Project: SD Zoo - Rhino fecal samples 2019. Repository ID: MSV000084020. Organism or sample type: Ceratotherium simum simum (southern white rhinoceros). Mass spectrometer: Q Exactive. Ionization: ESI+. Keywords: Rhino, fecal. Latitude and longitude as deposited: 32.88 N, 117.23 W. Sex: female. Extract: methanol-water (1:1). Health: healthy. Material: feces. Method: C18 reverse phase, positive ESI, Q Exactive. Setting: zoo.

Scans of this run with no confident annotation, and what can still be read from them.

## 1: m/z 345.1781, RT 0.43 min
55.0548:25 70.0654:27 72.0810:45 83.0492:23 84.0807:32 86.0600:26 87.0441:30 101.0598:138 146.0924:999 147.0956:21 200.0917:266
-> Fragments with one fitting formula: 146.0924 C5H12N3O2+, 101.0598 C5H9O2+. No formula scored well. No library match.

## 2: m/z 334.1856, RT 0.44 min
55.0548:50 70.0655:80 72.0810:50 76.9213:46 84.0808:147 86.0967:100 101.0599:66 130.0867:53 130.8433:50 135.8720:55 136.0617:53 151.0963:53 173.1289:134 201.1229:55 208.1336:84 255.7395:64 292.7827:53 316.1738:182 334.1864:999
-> Ion formula probably C15H28NO7+. This scan alone may not settle the call.

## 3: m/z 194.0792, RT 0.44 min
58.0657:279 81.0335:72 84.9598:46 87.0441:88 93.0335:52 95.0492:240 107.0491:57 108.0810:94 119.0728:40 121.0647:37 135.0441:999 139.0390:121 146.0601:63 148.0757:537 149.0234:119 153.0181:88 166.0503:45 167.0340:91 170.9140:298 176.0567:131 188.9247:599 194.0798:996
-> Composition C8H13NNaO3+; not identified further. Another ion of the same compound would help confirm this.

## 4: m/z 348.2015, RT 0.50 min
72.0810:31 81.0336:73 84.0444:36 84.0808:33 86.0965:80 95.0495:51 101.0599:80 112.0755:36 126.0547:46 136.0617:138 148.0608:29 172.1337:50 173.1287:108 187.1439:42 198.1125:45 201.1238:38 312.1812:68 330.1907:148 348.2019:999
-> Neutral losses: H2O to 330.1907, 2 H2O to 312.1812. Fragments with one fitting formula: 173.1287 C8H17N2O2+, 172.1337 C9H18NO2+, 148.0608 C5H10NO4+, 136.0617 C5H6N5+, 126.0547 C6H8NO2+, 112.0755 C6H10NO+, 101.0599 C5H9O2+, 95.0495 C6H7O+, 86.0965 C5H12N+, 84.0808 C5H10N+, 84.0444 C4H6NO+, 81.0336 C5H5O+, 72.0810 C4H10N+. Often a marker: 136.0617 (protonated adenine), 86.0965 (leucine or isoleucine immonium), 84.0808 (lysine or pipecolate immonium); isomers are possible. No formula scored well. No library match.

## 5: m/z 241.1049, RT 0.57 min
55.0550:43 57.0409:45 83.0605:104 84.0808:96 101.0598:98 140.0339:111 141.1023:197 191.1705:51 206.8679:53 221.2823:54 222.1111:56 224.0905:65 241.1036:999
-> Fragments with one fitting formula: 101.0598 C5H9O2+, 84.0808 C5H10N+, 83.0605 C4H7N2+. Often a marker: 84.0808 (lysine or pipecolate immonium); isomers are possible. No formula scored well. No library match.

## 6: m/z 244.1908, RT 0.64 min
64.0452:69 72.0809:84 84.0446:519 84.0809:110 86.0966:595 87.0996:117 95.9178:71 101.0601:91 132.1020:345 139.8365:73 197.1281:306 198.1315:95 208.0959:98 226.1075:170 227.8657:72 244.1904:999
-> Ion C13H26NO3+, likely [M+H]+ of C13H25NO3; structure open. Confidence 0.85.
Peak assignments: 244.1904 = C13H26NO3+ (precursor); 132.1020 = C6H14NO2+ (C7H12O lost); 101.0601 = C5H9O2+ (C8H17NO lost); 86.0966 = C5H12N+ (C8H14O3 lost); 84.0809 = C5H10N+ (C8H16O3 lost); 84.0446 = C4H6NO+ (C9H20O2 lost); 72.0809 = C4H10N+ (C9H16O3 lost)

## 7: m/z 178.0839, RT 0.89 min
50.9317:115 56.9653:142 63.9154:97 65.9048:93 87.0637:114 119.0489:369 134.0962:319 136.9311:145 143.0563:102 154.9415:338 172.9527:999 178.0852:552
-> Composition C8H13NNaO2+; not identified further. Another ion of the same compound would help confirm this.

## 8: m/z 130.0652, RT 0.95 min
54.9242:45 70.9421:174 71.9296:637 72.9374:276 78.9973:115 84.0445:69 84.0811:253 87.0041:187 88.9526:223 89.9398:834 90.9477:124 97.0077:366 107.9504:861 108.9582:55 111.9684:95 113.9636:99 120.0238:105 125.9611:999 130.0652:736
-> Ion formula probably C9H8N+. Much of the strong signal is not assigned to this ion.

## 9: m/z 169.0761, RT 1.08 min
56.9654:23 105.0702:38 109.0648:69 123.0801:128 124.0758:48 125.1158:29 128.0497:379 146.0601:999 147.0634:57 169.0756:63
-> Ion formula probably C11H9N2+. Much of the strong signal is not assigned to this ion.

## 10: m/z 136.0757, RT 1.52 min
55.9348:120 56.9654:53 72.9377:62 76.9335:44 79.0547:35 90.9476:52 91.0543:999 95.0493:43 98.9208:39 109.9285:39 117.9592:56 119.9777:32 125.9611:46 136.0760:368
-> Composition C8H10NO+; not identified further. This scan alone may not settle the call. Confidence 0.97.
Peak assignments: 136.0760 = C8H10NO+ (precursor); 95.0493 = C6H7O+ (C2H3N lost); 91.0543 = C7H7+ (CH3NO lost)

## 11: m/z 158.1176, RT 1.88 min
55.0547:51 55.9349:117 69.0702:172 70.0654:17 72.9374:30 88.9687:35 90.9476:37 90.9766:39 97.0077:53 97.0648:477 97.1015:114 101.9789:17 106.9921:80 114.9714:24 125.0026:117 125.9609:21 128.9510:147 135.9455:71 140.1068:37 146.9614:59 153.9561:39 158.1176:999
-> Composition C8H16NO2+; not identified further. This scan alone may not settle the call. Confidence 0.98.
Peak assignments: 158.1176 = C8H16NO2+ (precursor); 140.1068 = C8H14NO+ (H2O lost); 97.1015 = C7H13+ (CH3NO2 lost); 97.0648 = C6H9O+ (C2H7NO lost); 69.0702 = C5H9+ (C3H7NO2 lost); 55.0547 = C4H7+ (C4H9NO2 lost)

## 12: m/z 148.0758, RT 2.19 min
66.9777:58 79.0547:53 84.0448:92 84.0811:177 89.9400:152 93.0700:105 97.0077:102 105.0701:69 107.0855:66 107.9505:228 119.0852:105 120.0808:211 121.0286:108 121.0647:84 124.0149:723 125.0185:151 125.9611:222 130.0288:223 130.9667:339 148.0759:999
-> Ion C9H10NO+, likely [M+H]+ of C9H9NO; structure open. Much of the strong signal is not assigned to this ion.

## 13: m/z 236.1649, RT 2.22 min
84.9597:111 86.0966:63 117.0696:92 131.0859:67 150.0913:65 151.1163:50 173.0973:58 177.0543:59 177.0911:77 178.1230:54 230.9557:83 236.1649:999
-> Ion C14H22NO2+, likely [M+H]+ of C14H21NO2; structure open. This scan alone may not settle the call. Confidence 0.77.
Structure candidates for C14H21NO2 [M+H]+, most likely first: Berefrine, CN1CC(c2cccc(O)c2)OC1C(C)(C)C, p=38%; other, p=62%
Peak assignments: 236.1649 = C14H22NO2+ (precursor); 178.1230 = C11H16NO+ (C3H6O lost); 177.0911 = C11H13O2+ (C3H9N lost); 150.0913 = C9H12NO+ (C5H10O lost); 131.0859 = C10H11+ (C4H11NO2 lost); 117.0696 = C9H9+ (C5H13NO2 lost); 86.0966 = C5H12N+ (C9H10O2 lost)

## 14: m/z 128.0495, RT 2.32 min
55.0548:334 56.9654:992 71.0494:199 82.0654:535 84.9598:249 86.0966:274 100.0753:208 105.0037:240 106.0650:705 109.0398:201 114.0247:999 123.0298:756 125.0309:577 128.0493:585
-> Ion formula probably C9H6N+. Another ion of the same compound would help confirm this. Much of the strong signal is not assigned to this ion.

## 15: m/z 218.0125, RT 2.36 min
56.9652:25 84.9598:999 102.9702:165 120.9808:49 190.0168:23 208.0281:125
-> Likely inorganic or metal-containing ion. Confidence 0.80.

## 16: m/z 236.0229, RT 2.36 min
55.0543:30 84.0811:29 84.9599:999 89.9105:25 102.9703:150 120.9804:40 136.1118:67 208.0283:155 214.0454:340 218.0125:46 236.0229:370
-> Reads as calcium adduct ion (CaC9H10NO4+). Confidence 0.57.

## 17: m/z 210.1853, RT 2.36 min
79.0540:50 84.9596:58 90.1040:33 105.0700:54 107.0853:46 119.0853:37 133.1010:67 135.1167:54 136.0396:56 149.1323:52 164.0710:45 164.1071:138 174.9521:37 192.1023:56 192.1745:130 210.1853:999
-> Ion formula probably C13H24NO+.

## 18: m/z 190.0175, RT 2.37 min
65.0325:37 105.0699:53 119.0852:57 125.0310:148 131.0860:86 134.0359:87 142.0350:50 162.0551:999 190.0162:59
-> No formula scored well. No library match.

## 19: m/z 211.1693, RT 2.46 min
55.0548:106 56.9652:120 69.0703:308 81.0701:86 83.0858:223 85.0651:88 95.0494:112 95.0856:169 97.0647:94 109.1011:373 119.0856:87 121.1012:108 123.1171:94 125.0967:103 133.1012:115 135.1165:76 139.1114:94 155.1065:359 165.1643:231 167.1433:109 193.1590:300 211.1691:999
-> Neutral losses: H2O to 193.1590, CH2O2 to 165.1643, C4H8 to 155.1065. Fragments with one fitting formula: 167.1433 C11H19O+, 165.1643 C12H21+, 155.1065 C9H15O2+, 139.1114 C9H15O+, 135.1165 C10H15+, 123.1171 C9H15+, 121.1012 C9H13+, 109.1011 C8H13+, 97.0647 C6H9O+, 95.0856 C7H11+, 95.0494 C6H7O+, 85.0651 C5H9O+, 83.0858 C6H11+, 81.0701 C6H9+, 69.0703 C5H9+. No formula scored well. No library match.

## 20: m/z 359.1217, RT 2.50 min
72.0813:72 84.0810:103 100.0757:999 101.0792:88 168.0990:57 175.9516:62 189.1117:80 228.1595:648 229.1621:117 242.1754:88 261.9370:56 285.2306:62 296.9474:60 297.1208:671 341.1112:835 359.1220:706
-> Neutral losses: H2O to 341.1112. Ranked ion formulas (unconfirmed): C13H24KN2O7+ (67% of fragment height); C16H20N2NaO6+ (55% of fragment height). Top candidate: [M+K]+ of C13H24N2O7. If C13H24KN2O7+: assigned ions: 341.1112 C13H22KN2O6+, 297.1208 C12H22KN2O4+, 228.1595 C12H22NO3+, 189.1117 C9H17O4+, 100.0757 C5H10NO+, 84.0810 C5H10N+, 72.0813 C4H10N+. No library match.

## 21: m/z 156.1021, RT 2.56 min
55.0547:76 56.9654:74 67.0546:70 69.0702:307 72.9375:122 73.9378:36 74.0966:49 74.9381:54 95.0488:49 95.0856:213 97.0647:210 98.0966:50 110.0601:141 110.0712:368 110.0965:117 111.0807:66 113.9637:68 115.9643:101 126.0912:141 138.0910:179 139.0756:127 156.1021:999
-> Ion C8H14NO2+, likely [M+H]+ of C8H13NO2; structure open. Confidence 0.72.
Peak assignments: 156.1021 = C8H14NO2+ (precursor); 139.0756 = C8H11O2+ (NH3 lost); 138.0910 = C8H12NO+ (H2O lost); 126.0912 = C7H12NO+ (CH2O lost); 111.0807 = C7H11O+ (CH3NO lost); 110.0965 = C7H12N+ (CH2O2 lost); 110.0601 = C6H8NO+ (C2H6O lost); 98.0966 = C6H12N+ (C2H2O2 lost); 97.0647 = C6H9O+ (C2H5NO lost); 95.0856 = C7H11+ (CH3NO2 lost); 95.0488 = C6H7O+ (C2H7NO lost); 74.0966 = C4H12N+ (C4H2O2 lost); 69.0702 = C5H9+ (C3H5NO2 lost); 67.0546 = C5H7+ (C3H7NO2 lost); 55.0547 = C4H7+ (C4H7NO2 lost)

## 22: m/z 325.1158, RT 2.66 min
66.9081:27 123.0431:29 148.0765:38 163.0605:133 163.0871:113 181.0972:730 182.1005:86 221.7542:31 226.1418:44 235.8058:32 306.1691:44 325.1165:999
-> Ion C16H18N2NaO4+, likely [M+Na]+ of C16H18N2O4; structure open. Another ion of the same compound would help confirm this. Confidence 0.79.
Peak assignments: 325.1165 = C16H18N2NaO4+ (precursor); 181.0972 = C9H13N2O2+ (C7H5NaO2 lost); 163.0871 = C9H11N2O+ (C7H7NaO3 lost); 148.0765 = C9H10NO+ (C7H8NNaO3 lost)
